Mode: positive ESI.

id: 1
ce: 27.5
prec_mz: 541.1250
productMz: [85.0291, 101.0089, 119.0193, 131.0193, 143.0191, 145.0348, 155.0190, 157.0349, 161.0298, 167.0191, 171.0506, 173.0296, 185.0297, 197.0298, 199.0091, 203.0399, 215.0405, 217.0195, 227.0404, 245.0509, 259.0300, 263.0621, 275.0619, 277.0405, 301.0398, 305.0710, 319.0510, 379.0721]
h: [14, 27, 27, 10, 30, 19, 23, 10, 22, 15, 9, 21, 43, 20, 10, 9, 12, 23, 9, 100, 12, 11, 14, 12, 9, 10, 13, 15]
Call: Neutral losses: C6H10O5 to 379.0721, C12H20O10 to 217.0195. Low-mass fragments fit 85.0291 C4H5O2+.

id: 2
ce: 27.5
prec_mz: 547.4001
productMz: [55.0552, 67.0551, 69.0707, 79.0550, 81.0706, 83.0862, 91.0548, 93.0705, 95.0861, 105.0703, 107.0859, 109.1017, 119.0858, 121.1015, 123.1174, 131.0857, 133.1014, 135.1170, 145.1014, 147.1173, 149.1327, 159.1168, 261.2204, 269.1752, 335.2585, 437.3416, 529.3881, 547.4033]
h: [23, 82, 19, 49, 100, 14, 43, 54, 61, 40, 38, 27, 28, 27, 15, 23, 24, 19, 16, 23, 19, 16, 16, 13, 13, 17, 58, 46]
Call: Tentative composition C33H55O6+. Estimated probability 0.81.
Peaks: m/z 547.4033 C33H55O6+ (precursor) | m/z 437.3416 C30H45O2+ | m/z 335.2585 C21H35O3+ | m/z 269.1752 C15H25O4+ | m/z 159.1168 C12H15+ | m/z 149.1327 C11H17+ | m/z 147.1173 C11H15+ | m/z 145.1014 C11H13+ | m/z 135.1170 C10H15+ | m/z 133.1014 C10H13+ | m/z 131.0857 C10H11+ | m/z 123.1174 C9H15+ | m/z 121.1015 C9H13+ | m/z 119.0858 C9H11+ | m/z 109.1017 C8H13+ | m/z 107.0859 C8H11+ | m/z 105.0703 C8H9+ | m/z 95.0861 C7H11+ | m/z 93.0705 C7H9+ | m/z 91.0548 C7H7+ | m/z 83.0862 C6H11+ | m/z 81.0706 C6H9+ | m/z 79.0550 C6H7+ | m/z 69.0707 C5H9+ | m/z 67.0551 C5H7+ | m/z 55.0552 C4H7+

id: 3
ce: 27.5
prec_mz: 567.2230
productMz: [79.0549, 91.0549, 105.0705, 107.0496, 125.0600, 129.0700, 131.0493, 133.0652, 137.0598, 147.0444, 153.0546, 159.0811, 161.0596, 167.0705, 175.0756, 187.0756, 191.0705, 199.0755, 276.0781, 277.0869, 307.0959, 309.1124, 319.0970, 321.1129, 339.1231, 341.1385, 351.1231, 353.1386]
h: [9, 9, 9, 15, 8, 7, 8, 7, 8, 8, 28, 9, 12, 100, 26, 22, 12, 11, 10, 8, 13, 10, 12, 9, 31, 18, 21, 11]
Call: Tentative composition C31H35O10+. Estimated probability 0.77.
Peaks: m/z 353.1386 C21H21O5+ | m/z 351.1231 C21H19O5+ | m/z 341.1385 C20H21O5+ | m/z 339.1231 C20H19O5+ | m/z 321.1129 C20H17O4+ | m/z 319.0970 C20H15O4+ | m/z 309.1124 C19H17O4+ | m/z 277.0869 C18H13O3+ | m/z 276.0781 C18H12O3+• | m/z 199.0755 C13H11O2+ | m/z 191.0705 C11H11O3+ | m/z 187.0756 C12H11O2+ | m/z 175.0756 C11H11O2+ | m/z 167.0705 C9H11O3+ | m/z 161.0596 C10H9O2+ | m/z 159.0811 C11H11O+ | m/z 153.0546 C8H9O3+ | m/z 147.0444 C9H7O2+ | m/z 137.0598 C8H9O2+ | m/z 133.0652 C9H9O+ | m/z 131.0493 C9H7O+ | m/z 129.0700 C10H9+ | m/z 125.0600 C7H9O2+ | m/z 107.0496 C7H7O+ | m/z 105.0705 C8H9+ | m/z 91.0549 C7H7+ | m/z 79.0549 C6H7+

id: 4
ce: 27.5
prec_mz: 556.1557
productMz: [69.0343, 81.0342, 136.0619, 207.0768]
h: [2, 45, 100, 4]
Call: [M+H]+ of C20H26N7O10P; a weak lead is Cc1cn(C2CC(OP(=O)(O)OCC3OC(n4cnc5c(N)ncnc54)CC3O)C(CO)O2)c(=O)[nH]c1=O or something close to it. Likely class: Pyrimidine nucleotides. Estimated probability 0.52.
Peaks: m/z 136.0619 C5H6N5+ | m/z 81.0342 C5H5O+
Structure candidates for C20H26N7O10P [M+H]+, most likely first: Cc1cn(C2CC(OP(=O)(O)OCC3OC(n4cnc5c(N)ncnc54)CC3O)C(CO)O2)c(=O)[nH]c1=O 0.19 | Cc1cn(C2CC(O)C(COP(=O)(O)OC3CC(n4cnc5c(N)ncnc54)OC3CO)O2)c(=O)[nH]c1=O 0.09 | other 0.72

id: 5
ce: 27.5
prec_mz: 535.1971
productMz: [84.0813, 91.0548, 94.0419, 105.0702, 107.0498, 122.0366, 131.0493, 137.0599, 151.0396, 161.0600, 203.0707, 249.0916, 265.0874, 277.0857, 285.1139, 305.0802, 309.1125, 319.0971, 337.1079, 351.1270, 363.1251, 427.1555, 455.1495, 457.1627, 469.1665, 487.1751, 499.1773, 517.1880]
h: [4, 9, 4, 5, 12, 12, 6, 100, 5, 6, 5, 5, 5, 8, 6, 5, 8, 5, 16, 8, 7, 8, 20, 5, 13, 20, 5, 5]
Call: [M+H]+ of C30H30O9; a weak lead is COc1cc(C2Oc3c(OC)cc(C4Oc5c(OC)cc(C=CC=O)cc5C4CO)cc3C2CO)ccc1O or something close to it. Estimated probability 0.51.
Peaks: m/z 517.1880 C30H29O8+ | m/z 499.1773 C30H27O7+ | m/z 487.1751 C29H27O7+ | m/z 469.1665 C29H25O6+ | m/z 455.1495 C28H23O6+ | m/z 427.1555 C27H23O5+ | m/z 337.1079 C20H17O5+ | m/z 319.0971 C20H15O4+ | m/z 309.1125 C19H17O4+ | m/z 285.1139 C17H17O4+ | m/z 265.0874 C17H13O3+ | m/z 249.0916 C17H13O2+ | m/z 203.0707 C12H11O3+ | m/z 161.0600 C10H9O2+ | m/z 151.0396 C8H7O3+ | m/z 137.0599 C8H9O2+ | m/z 131.0493 C9H7O+ | m/z 122.0366 C7H6O2+• | m/z 107.0498 C7H7O+ | m/z 105.0702 C8H9+ | m/z 91.0548 C7H7+
Structure candidates for C30H30O9 [M+H]+, most likely first: COc1cc(C2Oc3c(OC)cc(C4Oc5c(OC)cc(C=CC=O)cc5C4CO)cc3C2CO)ccc1O 0.43 | other 0.57

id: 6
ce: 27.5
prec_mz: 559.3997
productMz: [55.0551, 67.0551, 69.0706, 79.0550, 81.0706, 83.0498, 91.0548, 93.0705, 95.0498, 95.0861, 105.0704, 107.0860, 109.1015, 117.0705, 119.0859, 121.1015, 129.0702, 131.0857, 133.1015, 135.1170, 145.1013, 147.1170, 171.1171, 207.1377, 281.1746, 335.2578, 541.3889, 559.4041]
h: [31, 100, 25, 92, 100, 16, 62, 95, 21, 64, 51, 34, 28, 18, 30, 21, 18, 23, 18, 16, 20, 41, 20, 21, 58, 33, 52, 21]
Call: Tentative composition C34H55O6+. Estimated probability 0.81.
Peaks: m/z 559.4041 C34H55O6+ (precursor) | m/z 541.3889 C34H53O5+ | m/z 281.1746 C16H25O4+ | m/z 207.1377 C13H19O2+ | m/z 171.1171 C13H15+ | m/z 147.1170 C11H15+ | m/z 145.1013 C11H13+ | m/z 135.1170 C10H15+ | m/z 133.1015 C10H13+ | m/z 131.0857 C10H11+ | m/z 129.0702 C10H9+ | m/z 121.1015 C9H13+ | m/z 119.0859 C9H11+ | m/z 117.0705 C9H9+ | m/z 109.1015 C8H13+ | m/z 107.0860 C8H11+ | m/z 105.0704 C8H9+ | m/z 95.0861 C7H11+ | m/z 95.0498 C6H7O+ | m/z 93.0705 C7H9+ | m/z 91.0548 C7H7+ | m/z 83.0498 C5H7O+ | m/z 81.0706 C6H9+ | m/z 79.0550 C6H7+ | m/z 69.0706 C5H9+ | m/z 67.0551 C5H7+ | m/z 55.0551 C4H7+

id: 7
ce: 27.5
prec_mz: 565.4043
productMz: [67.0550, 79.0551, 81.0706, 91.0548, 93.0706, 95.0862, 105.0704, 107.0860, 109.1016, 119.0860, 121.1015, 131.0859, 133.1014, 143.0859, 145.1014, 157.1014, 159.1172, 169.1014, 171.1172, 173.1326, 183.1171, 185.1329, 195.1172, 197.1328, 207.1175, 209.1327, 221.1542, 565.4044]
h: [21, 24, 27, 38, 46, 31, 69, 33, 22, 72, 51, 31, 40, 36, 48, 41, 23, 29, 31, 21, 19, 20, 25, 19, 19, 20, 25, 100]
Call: [M+H]+ of C40H52O2; a weak lead is CC(C#CC1=C(C)CC(O)CC1(C)C)=CC=CC(C)=CC=CC=C(C)C=CC=C(C)C#CC1C(C)=CC(O)CC1(C)C or something close to it. Likely class: Prenol lipids. Estimated probability 0.51.
Peaks: m/z 565.4044 C40H53O2+ (precursor) | m/z 221.1542 C14H21O2+ | m/z 209.1327 C16H17+ | m/z 207.1175 C16H15+ | m/z 197.1328 C15H17+ | m/z 195.1172 C15H15+ | m/z 185.1329 C14H17+ | m/z 183.1171 C14H15+ | m/z 173.1326 C13H17+ | m/z 171.1172 C13H15+ | m/z 169.1014 C13H13+ | m/z 159.1172 C12H15+ | m/z 157.1014 C12H13+ | m/z 145.1014 C11H13+ | m/z 143.0859 C11H11+ | m/z 133.1014 C10H13+ | m/z 131.0859 C10H11+ | m/z 121.1015 C9H13+ | m/z 119.0860 C9H11+ | m/z 109.1016 C8H13+ | m/z 107.0860 C8H11+ | m/z 105.0704 C8H9+ | m/z 95.0862 C7H11+ | m/z 93.0706 C7H9+ | m/z 91.0548 C7H7+ | m/z 81.0706 C6H9+ | m/z 79.0551 C6H7+ | m/z 67.0550 C5H7+
Structure candidates, most likely first: violaxanthin, CC(C=CC=C(C)C=CC12OC1(C)CC(O)CC2(C)C)=CC=CC=C(C)C=CC=C(C)C=CC12OC1(C)CC(O)CC2(C)C as [M+H-2H2O]+ 0.05 | CC(C#CC1=C(C)CC(O)CC1(C)C)=CC=CC(C)=CC=CC=C(C)C=CC=C(C)C#CC1C(C)=CC(O)CC1(C)C as [M+H]+ 0.05 | other 0.90

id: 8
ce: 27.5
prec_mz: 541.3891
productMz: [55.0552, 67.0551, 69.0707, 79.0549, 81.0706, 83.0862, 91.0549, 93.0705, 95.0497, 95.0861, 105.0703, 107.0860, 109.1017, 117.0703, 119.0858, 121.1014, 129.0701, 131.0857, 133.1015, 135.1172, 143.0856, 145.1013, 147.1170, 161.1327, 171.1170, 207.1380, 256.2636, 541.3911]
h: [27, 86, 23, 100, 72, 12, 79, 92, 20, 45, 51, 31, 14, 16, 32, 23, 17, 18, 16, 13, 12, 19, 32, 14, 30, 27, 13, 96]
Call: Tentative composition C34H53O5+.
Peaks: m/z 541.3911 C34H53O5+ (precursor) | m/z 207.1380 C13H19O2+ | m/z 171.1170 C13H15+ | m/z 161.1327 C12H17+ | m/z 147.1170 C11H15+ | m/z 145.1013 C11H13+ | m/z 143.0856 C11H11+ | m/z 135.1172 C10H15+ | m/z 133.1015 C10H13+ | m/z 131.0857 C10H11+ | m/z 129.0701 C10H9+ | m/z 121.1014 C9H13+ | m/z 119.0858 C9H11+ | m/z 117.0703 C9H9+ | m/z 109.1017 C8H13+ | m/z 107.0860 C8H11+ | m/z 105.0703 C8H9+ | m/z 95.0861 C7H11+ | m/z 95.0497 C6H7O+ | m/z 93.0705 C7H9+ | m/z 91.0549 C7H7+ | m/z 83.0862 C6H11+ | m/z 81.0706 C6H9+ | m/z 79.0549 C6H7+ | m/z 69.0707 C5H9+ | m/z 67.0551 C5H7+ | m/z 55.0552 C4H7+

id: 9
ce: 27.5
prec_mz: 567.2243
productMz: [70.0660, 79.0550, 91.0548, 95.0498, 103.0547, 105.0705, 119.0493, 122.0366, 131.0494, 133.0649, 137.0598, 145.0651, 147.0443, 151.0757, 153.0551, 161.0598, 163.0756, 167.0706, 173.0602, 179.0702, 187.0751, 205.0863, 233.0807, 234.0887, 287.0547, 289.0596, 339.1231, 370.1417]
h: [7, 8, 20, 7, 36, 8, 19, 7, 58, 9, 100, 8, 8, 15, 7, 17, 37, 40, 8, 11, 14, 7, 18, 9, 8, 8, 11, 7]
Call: C31H35O10+; most likely C31H36O11 as [M+H-H2O]+. No structure assigned. Estimated probability 0.80.
Peaks: m/z 339.1231 C20H19O5+ | m/z 233.0807 C13H13O4+ | m/z 205.0863 C12H13O3+ | m/z 187.0751 C12H11O2+ | m/z 179.0702 C10H11O3+ | m/z 173.0602 C11H9O2+ | m/z 167.0706 C9H11O3+ | m/z 163.0756 C10H11O2+ | m/z 161.0598 C10H9O2+ | m/z 153.0551 C8H9O3+ | m/z 151.0757 C9H11O2+ | m/z 147.0443 C9H7O2+ | m/z 145.0651 C10H9O+ | m/z 137.0598 C8H9O2+ | m/z 133.0649 C9H9O+ | m/z 131.0494 C9H7O+ | m/z 119.0493 C8H7O+ | m/z 105.0705 C8H9+ | m/z 103.0547 C8H7+ | m/z 95.0498 C6H7O+ | m/z 91.0548 C7H7+ | m/z 79.0550 C6H7+
Structure candidates for C31H36O11 [M+H-H2O]+, most likely first: Hedyotol C, COc1cc(C(O)C(CO)Oc2c(OC)cc(C3OCC4C(c5ccc(O)c(OC)c5)OCC34)cc2OC)ccc1O 0.07 | COc1ccc(C(O)C(CO)Oc2c(OC)cc(C3OCC4C(c5ccc(O)c(OC)c5)OCC34)cc2OC)cc1O 0.05 | other 0.88

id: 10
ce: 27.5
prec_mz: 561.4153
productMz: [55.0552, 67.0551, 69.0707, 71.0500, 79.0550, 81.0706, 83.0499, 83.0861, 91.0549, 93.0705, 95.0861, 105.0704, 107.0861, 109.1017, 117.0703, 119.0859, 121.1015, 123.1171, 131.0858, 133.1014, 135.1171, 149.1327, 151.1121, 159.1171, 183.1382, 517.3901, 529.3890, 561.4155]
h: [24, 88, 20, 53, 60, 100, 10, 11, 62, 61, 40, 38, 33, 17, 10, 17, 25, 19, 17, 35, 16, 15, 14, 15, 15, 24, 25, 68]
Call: Tentative composition C34H57O6+. Estimated probability 0.59.
Peaks: m/z 561.4155 C34H57O6+ (precursor) | m/z 529.3890 C33H53O5+ | m/z 517.3901 C32H53O5+ | m/z 183.1382 C11H19O2+ | m/z 159.1171 C12H15+ | m/z 151.1121 C10H15O+ | m/z 149.1327 C11H17+ | m/z 135.1171 C10H15+ | m/z 133.1014 C10H13+ | m/z 131.0858 C10H11+ | m/z 123.1171 C9H15+ | m/z 121.1015 C9H13+ | m/z 119.0859 C9H11+ | m/z 117.0703 C9H9+ | m/z 109.1017 C8H13+ | m/z 107.0861 C8H11+ | m/z 105.0704 C8H9+ | m/z 95.0861 C7H11+ | m/z 93.0705 C7H9+ | m/z 91.0549 C7H7+ | m/z 83.0861 C6H11+ | m/z 83.0499 C5H7O+ | m/z 81.0706 C6H9+ | m/z 79.0550 C6H7+ | m/z 71.0500 C4H7O+ | m/z 69.0707 C5H9+ | m/z 67.0551 C5H7+ | m/z 55.0552 C4H7+

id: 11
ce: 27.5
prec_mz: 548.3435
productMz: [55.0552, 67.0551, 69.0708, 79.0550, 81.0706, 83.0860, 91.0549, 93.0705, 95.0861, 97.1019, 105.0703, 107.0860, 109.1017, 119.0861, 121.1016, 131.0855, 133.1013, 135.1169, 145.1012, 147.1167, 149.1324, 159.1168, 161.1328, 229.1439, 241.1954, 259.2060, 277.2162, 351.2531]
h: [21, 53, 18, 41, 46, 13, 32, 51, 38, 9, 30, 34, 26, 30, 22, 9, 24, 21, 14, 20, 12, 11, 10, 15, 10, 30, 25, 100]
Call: Tentatively the lipid MGMG 18:3;O (C27H46O10, [M+NH4]+). Estimated probability 0.55.
Peaks: m/z 351.2531 C21H35O4+ | m/z 277.2162 C18H29O2+ | m/z 259.2060 C18H27O+ | m/z 241.1954 C18H25+ | m/z 229.1439 C12H21O4+ | m/z 161.1328 C12H17+ | m/z 159.1168 C12H15+ | m/z 149.1324 C11H17+ | m/z 147.1167 C11H15+ | m/z 145.1012 C11H13+ | m/z 135.1169 C10H15+ | m/z 133.1013 C10H13+ | m/z 131.0855 C10H11+ | m/z 121.1016 C9H13+ | m/z 119.0861 C9H11+ | m/z 109.1017 C8H13+ | m/z 107.0860 C8H11+ | m/z 105.0703 C8H9+ | m/z 97.1019 C7H13+ | m/z 95.0861 C7H11+ | m/z 93.0705 C7H9+ | m/z 91.0549 C7H7+ | m/z 83.0860 C6H11+ | m/z 81.0706 C6H9+ | m/z 79.0550 C6H7+ | m/z 69.0708 C5H9+ | m/z 67.0551 C5H7+ | m/z 55.0552 C4H7+

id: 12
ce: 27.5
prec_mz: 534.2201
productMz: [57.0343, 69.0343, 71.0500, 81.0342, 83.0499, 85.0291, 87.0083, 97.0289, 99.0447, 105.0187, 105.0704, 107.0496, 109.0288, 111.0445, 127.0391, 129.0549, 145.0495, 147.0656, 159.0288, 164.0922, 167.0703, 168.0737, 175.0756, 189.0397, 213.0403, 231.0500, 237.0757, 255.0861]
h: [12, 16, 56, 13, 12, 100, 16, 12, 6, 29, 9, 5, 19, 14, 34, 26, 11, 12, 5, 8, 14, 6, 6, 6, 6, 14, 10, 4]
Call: Low-mass fragments fit 164.0922 C6H14NO4+, 147.0656 C6H11O4+, 129.0549 C6H9O3+, 127.0391 C6H7O3+, 111.0445 C6H7O2+, 109.0288 C6H5O2+, 107.0496 C7H7O+, 105.0704 C8H9+, 105.0187 C3H5O4+, 99.0447 C5H7O2+, 97.0289 C5H5O2+, 87.0083 C3H3O3+, 85.0291 C4H5O2+, 81.0342 C5H5O+.

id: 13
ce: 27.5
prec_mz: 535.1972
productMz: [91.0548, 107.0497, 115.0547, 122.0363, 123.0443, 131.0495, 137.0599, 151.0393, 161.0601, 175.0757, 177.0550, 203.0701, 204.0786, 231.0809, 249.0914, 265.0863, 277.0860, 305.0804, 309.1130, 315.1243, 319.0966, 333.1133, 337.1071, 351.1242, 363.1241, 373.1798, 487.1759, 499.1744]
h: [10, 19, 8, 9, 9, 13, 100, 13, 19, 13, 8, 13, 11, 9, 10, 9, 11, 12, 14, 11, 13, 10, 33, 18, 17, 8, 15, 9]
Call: C30H31O9+; most likely C30H30O9 as [M+H]+. No structure assigned. Estimated probability 0.76.
Peaks: m/z 487.1759 C29H27O7+ | m/z 373.1798 C25H25O3+ | m/z 363.1241 C22H19O5+ | m/z 351.1242 C21H19O5+ | m/z 337.1071 C20H17O5+ | m/z 333.1133 C21H17O4+ | m/z 319.0966 C20H15O4+ | m/z 315.1243 C18H19O5+ | m/z 309.1130 C19H17O4+ | m/z 277.0860 C18H13O3+ | m/z 265.0863 C17H13O3+ | m/z 249.0914 C17H13O2+ | m/z 231.0809 C17H11O+ | m/z 204.0786 C12H12O3+• | m/z 203.0701 C12H11O3+ | m/z 177.0550 C10H9O3+ | m/z 175.0757 C11H11O2+ | m/z 161.0601 C10H9O2+ | m/z 151.0393 C8H7O3+ | m/z 137.0599 C8H9O2+ | m/z 131.0495 C9H7O+ | m/z 123.0443 C7H7O2+ | m/z 115.0547 C9H7+ | m/z 107.0497 C7H7O+ | m/z 91.0548 C7H7+
Structure candidates for C30H30O9 [M+H]+, most likely first: COc1cc(C2Oc3c(OC)cc(C4Oc5c(OC)cc(C=CC=O)cc5C4CO)cc3C2CO)ccc1O 0.37 | other 0.63

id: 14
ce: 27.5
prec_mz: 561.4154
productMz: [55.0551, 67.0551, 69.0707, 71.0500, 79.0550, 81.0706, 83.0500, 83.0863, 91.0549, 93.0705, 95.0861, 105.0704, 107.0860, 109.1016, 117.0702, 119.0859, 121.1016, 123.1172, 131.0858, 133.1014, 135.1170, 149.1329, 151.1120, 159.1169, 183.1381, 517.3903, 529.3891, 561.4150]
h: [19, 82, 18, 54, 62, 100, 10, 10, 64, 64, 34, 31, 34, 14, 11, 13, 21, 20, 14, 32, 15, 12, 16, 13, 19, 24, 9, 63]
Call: Tentative composition C34H57O6+. Estimated probability 0.59.
Peaks: m/z 561.4150 C34H57O6+ (precursor) | m/z 529.3891 C33H53O5+ | m/z 517.3903 C32H53O5+ | m/z 183.1381 C11H19O2+ | m/z 159.1169 C12H15+ | m/z 151.1120 C10H15O+ | m/z 149.1329 C11H17+ | m/z 135.1170 C10H15+ | m/z 133.1014 C10H13+ | m/z 131.0858 C10H11+ | m/z 123.1172 C9H15+ | m/z 121.1016 C9H13+ | m/z 119.0859 C9H11+ | m/z 117.0702 C9H9+ | m/z 109.1016 C8H13+ | m/z 107.0860 C8H11+ | m/z 105.0704 C8H9+ | m/z 95.0861 C7H11+ | m/z 93.0705 C7H9+ | m/z 91.0549 C7H7+ | m/z 83.0863 C6H11+ | m/z 83.0500 C5H7O+ | m/z 81.0706 C6H9+ | m/z 79.0550 C6H7+ | m/z 71.0500 C4H7O+ | m/z 69.0707 C5H9+ | m/z 67.0551 C5H7+ | m/z 55.0551 C4H7+

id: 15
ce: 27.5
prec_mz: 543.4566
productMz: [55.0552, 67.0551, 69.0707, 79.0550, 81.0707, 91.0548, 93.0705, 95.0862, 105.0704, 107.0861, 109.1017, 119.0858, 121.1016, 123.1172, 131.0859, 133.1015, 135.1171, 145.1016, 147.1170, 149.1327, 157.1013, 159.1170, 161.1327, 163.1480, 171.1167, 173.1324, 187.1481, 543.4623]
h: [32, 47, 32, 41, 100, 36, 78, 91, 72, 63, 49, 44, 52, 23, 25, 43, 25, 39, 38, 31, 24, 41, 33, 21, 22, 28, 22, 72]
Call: Low-mass fragments fit 173.1324 C13H17+, 171.1167 C13H15+, 161.1327 C12H17+, 159.1170 C12H15+, 157.1013 C12H13+, 149.1327 C11H17+, 147.1170 C11H15+, 145.1016 C11H13+, 135.1171 C10H15+, 133.1015 C10H13+, 131.0859 C10H11+, 123.1172 C9H15+, 121.1016 C9H13+, 119.0858 C9H11+, 109.1017 C8H13+, 107.0861 C8H11+, 105.0704 C8H9+, 95.0862 C7H11+, 93.0705 C7H9+, 91.0548 C7H7+. Commonly read as 91.0548 (benzyl or tropylium), though other structures fit.

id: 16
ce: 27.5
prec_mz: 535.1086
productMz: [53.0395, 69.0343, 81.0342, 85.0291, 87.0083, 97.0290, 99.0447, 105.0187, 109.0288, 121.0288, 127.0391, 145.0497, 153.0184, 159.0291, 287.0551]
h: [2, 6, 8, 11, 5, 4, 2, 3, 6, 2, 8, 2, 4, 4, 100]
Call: [M+H]+ of C24H22O14; probably UNII-Y21Y84KXUM, O=C(O)CC(=O)OCC1OC(Oc2c(-c3ccc(O)cc3)oc3cc(O)cc(O)c3c2=O)C(O)C(O)C1O or a near isomer. Likely class: Flavonoids. Estimated probability 0.75.
Peaks: m/z 287.0551 C15H11O6+ | m/z 159.0291 C6H7O5+ | m/z 127.0391 C6H7O3+ | m/z 109.0288 C6H5O2+ | m/z 97.0290 C5H5O2+ | m/z 87.0083 C3H3O3+ | m/z 85.0291 C4H5O2+ | m/z 81.0342 C5H5O+ | m/z 69.0343 C4H5O+
Structure candidates for C24H22O14 [M+H]+, most likely first: UNII-Y21Y84KXUM, O=C(O)CC(=O)OCC1OC(Oc2c(-c3ccc(O)cc3)oc3cc(O)cc(O)c3c2=O)C(O)C(O)C1O 0.75 | other 0.25

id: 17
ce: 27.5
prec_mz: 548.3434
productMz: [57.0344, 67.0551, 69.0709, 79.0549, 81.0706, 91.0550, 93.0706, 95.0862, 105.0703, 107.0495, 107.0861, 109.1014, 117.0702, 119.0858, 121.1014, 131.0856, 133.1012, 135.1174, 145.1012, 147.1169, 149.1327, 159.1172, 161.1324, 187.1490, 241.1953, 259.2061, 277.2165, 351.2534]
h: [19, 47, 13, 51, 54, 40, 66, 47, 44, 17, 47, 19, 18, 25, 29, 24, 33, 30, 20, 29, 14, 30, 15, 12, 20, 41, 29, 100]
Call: Tentatively the lipid MGMG 18:3;O (C27H46O10, [M+NH4]+). Estimated probability 0.55.
Peaks: m/z 351.2534 C21H35O4+ | m/z 277.2165 C18H29O2+ | m/z 259.2061 C18H27O+ | m/z 241.1953 C18H25+ | m/z 187.1490 C14H19+ | m/z 161.1324 C12H17+ | m/z 159.1172 C12H15+ | m/z 149.1327 C11H17+ | m/z 147.1169 C11H15+ | m/z 145.1012 C11H13+ | m/z 135.1174 C10H15+ | m/z 133.1012 C10H13+ | m/z 131.0856 C10H11+ | m/z 121.1014 C9H13+ | m/z 119.0858 C9H11+ | m/z 117.0702 C9H9+ | m/z 109.1014 C8H13+ | m/z 107.0861 C8H11+ | m/z 107.0495 C7H7O+ | m/z 105.0703 C8H9+ | m/z 95.0862 C7H11+ | m/z 93.0706 C7H9+ | m/z 91.0550 C7H7+ | m/z 81.0706 C6H9+ | m/z 79.0549 C6H7+ | m/z 69.0709 C5H9+ | m/z 67.0551 C5H7+ | m/z 57.0344 C3H5O+

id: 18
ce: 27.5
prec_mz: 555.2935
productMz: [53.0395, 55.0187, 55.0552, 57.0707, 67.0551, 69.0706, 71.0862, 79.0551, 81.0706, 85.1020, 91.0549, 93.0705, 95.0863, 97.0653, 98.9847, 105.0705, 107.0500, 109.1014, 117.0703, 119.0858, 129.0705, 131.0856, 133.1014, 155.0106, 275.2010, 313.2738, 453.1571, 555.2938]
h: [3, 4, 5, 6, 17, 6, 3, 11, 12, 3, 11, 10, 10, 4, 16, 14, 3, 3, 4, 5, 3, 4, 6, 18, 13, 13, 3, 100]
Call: Low-mass fragments fit 133.1014 C10H13+, 131.0856 C10H11+, 129.0705 C10H9+, 119.0858 C9H11+, 117.0703 C9H9+, 109.1014 C8H13+, 105.0705 C8H9+, 97.0653 C6H9O+, 95.0863 C7H11+, 93.0705 C7H9+, 91.0549 C7H7+, 81.0706 C6H9+, 71.0862 C5H11+. Commonly read as 91.0549 (benzyl or tropylium), though other structures fit.

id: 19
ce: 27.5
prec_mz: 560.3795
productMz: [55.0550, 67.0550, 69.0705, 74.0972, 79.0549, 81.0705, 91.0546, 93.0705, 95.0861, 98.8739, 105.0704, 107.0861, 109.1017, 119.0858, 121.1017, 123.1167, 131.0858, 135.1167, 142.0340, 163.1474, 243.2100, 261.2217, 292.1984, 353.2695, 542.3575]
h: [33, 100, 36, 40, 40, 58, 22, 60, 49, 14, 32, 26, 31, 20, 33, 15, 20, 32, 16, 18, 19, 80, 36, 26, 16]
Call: Low-mass fragments fit 135.1167 C10H15+, 131.0858 C10H11+, 123.1167 C9H15+, 121.1017 C9H13+, 119.0858 C9H11+, 109.1017 C8H13+, 107.0861 C8H11+, 105.0704 C8H9+, 95.0861 C7H11+, 93.0705 C7H9+, 91.0546 C7H7+, 81.0705 C6H9+, 79.0549 C6H7+, 69.0705 C5H9+. Commonly read as 91.0546 (benzyl or tropylium), though other structures fit.

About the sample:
Species named by the depositors: Arundina graminifolia
Mass spectrometer: Q Exactive
Project: Reference metabolome of Arundina graminifolia, several tissues, redundant spectra removed
